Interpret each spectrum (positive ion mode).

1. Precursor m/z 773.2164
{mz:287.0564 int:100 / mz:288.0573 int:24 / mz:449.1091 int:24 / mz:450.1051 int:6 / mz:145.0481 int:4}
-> Best ion formula, uncertain: C33H41O21+. A better scan would help confirm this. Eluted at 2.9 min.

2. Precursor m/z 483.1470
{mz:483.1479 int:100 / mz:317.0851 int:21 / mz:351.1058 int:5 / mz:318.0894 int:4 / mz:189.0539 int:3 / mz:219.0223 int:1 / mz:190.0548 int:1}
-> Likely formula C20H28O12 ([M+Na]+, ion C20H28NaO12+). Class: Organooxygen compounds. Estimated probability 0.98. Eluted at 3.3 min.
Ranked candidates for C20H28O12 [M+Na]+: Apiopaeonoside, COc1ccc(C(C)=O)c(OC2OC(COC3OCC(O)(CO)C3O)C(O)C(O)C2O)c1, p=0.11 | Paeonolide, COc1ccc(C(C)=O)c(OC2OC(COC3OCC(O)C(O)C3O)C(O)C(O)C2O)c1, p=0.04 | not listed, p=0.85
Peaks: 483.1479 C20H28NaO12+ (precursor) | 351.1058 C15H20NaO8+ (loss of C5H8O4) | 189.0539 C11H9O3+

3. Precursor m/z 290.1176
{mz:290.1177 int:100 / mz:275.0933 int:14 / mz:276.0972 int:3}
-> Best ion formula, uncertain: C19H16NO2+. Another ion of the same compound would help confirm this. Estimated probability 0.57. Eluted at 4.0 min.
Peaks: 290.1177 C19H16NO2+ (precursor) | 275.0933 C18H13NO2+•

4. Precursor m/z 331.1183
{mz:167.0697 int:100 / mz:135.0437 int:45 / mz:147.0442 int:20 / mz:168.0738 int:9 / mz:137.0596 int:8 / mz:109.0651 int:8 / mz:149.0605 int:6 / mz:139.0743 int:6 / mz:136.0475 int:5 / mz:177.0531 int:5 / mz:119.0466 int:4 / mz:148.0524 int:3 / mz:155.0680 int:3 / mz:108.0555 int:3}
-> Tentatively COc1cc(OC)c2c(c1)OC(c1ccc3c(c1)OCO3)C(O)C2 (C18H18O6, [M+H]+). Estimated probability 0.68. Eluted at 5.9 min.
Ranked candidates for C18H18O6 [M+H]+: COc1cc(OC)c2c(c1)OC(c1ccc3c(c1)OCO3)C(O)C2, p=0.68 | COc1cc(O)c(CC2OC2c2ccc3c(c2)OCO3)c(OC)c1, p=0.04 | not listed, p=0.28
Peaks: 167.0697 C9H11O3+ (loss of C9H8O3) | 149.0605 C9H9O2+ (loss of C9H10O4) | 147.0442 C9H7O2+ (loss of C9H12O4) | 139.0743 C8H11O2+ (loss of C10H8O4) | 137.0596 C8H9O2+ (loss of C10H10O4) | 135.0437 C8H7O2+ (loss of C10H12O4) | 109.0651 C7H9O+

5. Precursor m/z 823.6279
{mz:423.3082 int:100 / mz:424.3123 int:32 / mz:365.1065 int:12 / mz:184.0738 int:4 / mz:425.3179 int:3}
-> Best ion formula, uncertain: C46H88NaO10+. Estimated probability 0.81. Eluted at 9.6 min.
Peaks: 423.3082 C23H44NaO5+

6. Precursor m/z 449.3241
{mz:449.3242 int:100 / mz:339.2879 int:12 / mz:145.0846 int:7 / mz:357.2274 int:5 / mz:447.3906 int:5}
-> Best ion formula, uncertain: C25H46NaO5+. Eluted at 9.6 min.

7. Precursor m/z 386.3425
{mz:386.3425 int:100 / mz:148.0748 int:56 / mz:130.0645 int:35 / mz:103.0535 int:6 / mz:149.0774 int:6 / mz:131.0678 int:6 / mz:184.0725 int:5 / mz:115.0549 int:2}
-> By mass alone: 130.0645 C9H8N+, 103.0535 C8H7+. Eluted at 9.9 min.

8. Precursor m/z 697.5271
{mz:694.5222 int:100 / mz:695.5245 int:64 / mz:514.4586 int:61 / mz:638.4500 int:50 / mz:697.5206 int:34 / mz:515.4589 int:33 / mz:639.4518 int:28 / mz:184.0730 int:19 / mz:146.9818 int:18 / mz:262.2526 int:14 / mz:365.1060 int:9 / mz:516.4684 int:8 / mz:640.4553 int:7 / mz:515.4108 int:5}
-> Composition C37H75N2NaO6P+; not identified further. Estimated probability 0.93. Eluted at 9.9 min.
Peaks: 697.5206 C37H75N2NaO6P+ (precursor) | 638.4500 C34H66NNaO6P+ (loss of C3H9N) | 514.4586 C32H61NNaO2+ (loss of C5H14NO4P) | 262.2526 C18H32N+ | 146.9818 C2H5NaO4P+

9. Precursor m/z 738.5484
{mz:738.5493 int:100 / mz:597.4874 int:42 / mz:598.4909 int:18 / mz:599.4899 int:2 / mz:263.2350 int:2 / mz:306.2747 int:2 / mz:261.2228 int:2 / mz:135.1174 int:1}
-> A weak lead: HexCer 34:1;O3, C40H77NO9, [M+Na]+. Another ion of the same compound would help confirm this. Estimated probability 0.66. Eluted at 10.1 min.
Peaks: 738.5493 C40H77NNaO9+ (precursor) | 263.2350 C16H32NaO+

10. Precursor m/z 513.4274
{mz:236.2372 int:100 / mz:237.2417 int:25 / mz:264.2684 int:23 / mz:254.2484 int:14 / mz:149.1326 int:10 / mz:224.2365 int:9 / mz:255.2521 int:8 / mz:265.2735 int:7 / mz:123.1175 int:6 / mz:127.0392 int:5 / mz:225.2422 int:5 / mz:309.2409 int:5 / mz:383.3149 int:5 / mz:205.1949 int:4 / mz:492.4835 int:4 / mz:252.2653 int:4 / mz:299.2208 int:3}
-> Best ion formula, uncertain: C29H57N2O5+. Estimated probability 0.52. Eluted at 10.8 min.
Peaks: 383.3149 C23H43O4+ (loss of C6H14N2O) | 309.2409 C19H33O3+ | 264.2684 C18H34N+ | 254.2484 C16H32NO+ | 236.2372 C16H30N+ | 224.2365 C15H30N+ | 205.1949 C15H25+ | 149.1326 C11H17+ | 127.0392 C6H7O3+ | 123.1175 C9H15+

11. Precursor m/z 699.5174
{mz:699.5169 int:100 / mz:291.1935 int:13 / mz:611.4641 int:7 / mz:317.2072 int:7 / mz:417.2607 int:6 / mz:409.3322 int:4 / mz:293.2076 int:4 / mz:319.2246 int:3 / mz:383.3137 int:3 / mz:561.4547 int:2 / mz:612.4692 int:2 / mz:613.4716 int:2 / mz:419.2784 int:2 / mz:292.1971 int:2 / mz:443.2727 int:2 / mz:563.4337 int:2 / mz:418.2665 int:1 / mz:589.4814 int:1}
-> Unassigned. Eluted at 11.5 min.

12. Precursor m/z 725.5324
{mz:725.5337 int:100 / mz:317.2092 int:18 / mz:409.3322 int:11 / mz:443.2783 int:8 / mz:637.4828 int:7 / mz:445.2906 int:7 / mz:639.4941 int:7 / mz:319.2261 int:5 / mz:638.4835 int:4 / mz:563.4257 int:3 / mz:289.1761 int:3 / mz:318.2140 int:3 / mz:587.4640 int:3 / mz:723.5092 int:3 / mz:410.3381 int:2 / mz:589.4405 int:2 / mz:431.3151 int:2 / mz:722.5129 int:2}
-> Likely formula C43H74O7 ([M+Na]+, ion C43H74NaO7+). Estimated probability 0.72. Eluted at 11.6 min.
Peaks: 725.5337 C43H74NaO7+ (precursor) | 639.4941 C39H68NaO5+ (loss of C4H6O2) | 637.4828 C41H65O5+ (loss of C2H9NaO2) | 587.4640 C35H64NaO5+ (loss of C8H10O2) | 563.4257 C32H60NaO6+ (loss of C11H14O) | 445.2906 C25H42NaO5+ | 431.3151 C27H43O4+ | 409.3322 C25H45O4+ | 319.2261 C20H31O3+ | 317.2092 C18H30NaO3+ | 289.1761 C16H26NaO3+

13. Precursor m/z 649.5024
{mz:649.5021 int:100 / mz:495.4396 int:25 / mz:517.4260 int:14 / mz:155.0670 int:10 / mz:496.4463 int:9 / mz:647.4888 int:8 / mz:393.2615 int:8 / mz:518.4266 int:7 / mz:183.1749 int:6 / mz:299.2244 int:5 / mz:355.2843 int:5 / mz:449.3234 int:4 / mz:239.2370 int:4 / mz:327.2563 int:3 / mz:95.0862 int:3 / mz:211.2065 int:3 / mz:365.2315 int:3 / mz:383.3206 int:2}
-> Best ion formula, uncertain: C37H70NaO7+. Eluted at 12.0 min.
Peaks: 649.5021 C37H70NaO7+ (precursor) | 449.3234 C25H46NaO5+ | 393.2615 C21H38NaO5+ | 355.2843 C21H39O4+ | 239.2370 C16H31O+ | 211.2065 C14H27O+ | 183.1749 C12H23O+ | 155.0670 C6H12NaO3+ | 95.0862 C7H11+

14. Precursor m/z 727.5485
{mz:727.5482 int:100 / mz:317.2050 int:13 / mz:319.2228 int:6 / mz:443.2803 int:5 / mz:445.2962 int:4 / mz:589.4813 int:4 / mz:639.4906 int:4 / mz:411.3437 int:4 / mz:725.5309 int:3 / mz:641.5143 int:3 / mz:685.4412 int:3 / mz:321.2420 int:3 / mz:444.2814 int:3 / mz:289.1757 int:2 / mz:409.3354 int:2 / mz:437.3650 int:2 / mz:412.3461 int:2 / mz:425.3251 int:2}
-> Best ion formula, uncertain: C43H76NaO7+. A better scan would help confirm this. Eluted at 12.1 min.

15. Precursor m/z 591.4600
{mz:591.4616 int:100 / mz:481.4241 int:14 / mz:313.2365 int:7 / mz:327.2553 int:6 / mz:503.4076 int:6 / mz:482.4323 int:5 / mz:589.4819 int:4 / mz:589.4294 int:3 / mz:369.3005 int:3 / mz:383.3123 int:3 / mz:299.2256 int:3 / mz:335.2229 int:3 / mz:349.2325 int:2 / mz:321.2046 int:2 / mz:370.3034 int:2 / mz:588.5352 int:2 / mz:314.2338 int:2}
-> Best ion formula, uncertain: C34H64NaO6+. Eluted at 12.1 min.
Peaks: 591.4616 C34H64NaO6+ (precursor) | 383.3123 C21H44NaO4+ | 369.3005 C22H41O4+ | 313.2365 C18H33O4+

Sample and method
Source given for the study: food metagenome
Instrument: maXis
Study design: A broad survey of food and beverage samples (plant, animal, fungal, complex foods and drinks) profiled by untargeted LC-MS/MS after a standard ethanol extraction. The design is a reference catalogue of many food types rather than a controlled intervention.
Setting: solid material, frozen
Extract: ethanol-water (19:1)
Method: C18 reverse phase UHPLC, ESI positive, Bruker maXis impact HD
Material: Ice_cream_NFS
Study: GFOP - Food - Beverage - Data set 1
Keywords: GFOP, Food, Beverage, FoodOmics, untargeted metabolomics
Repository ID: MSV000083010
